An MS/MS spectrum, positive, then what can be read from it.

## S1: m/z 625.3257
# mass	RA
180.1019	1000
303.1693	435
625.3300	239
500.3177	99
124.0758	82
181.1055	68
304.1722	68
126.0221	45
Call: Ion C33H45N4O8+, likely [M+H]+ of C33H44N4O8; structure open. This scan alone may not settle the call. tR 226 s.
Fragment ions: 124.0758 = C7H10NO+ | 180.1019 = C10H14NO2+ | 303.1693 = C17H23N2O3+ | 625.3300 = C33H45N4O8+ precursor

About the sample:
Species: Mus musculus
Instrument: Q Exactive
Material: feces
Method: RPLC positive mode Q Exactive
Genotype: Ldlr knockout
Medium: high-fat diet
Time: age 12 weeks
Treatment: intermittent hypoxia and hypercapnia
Health: obstructive sleep apnea model
Study: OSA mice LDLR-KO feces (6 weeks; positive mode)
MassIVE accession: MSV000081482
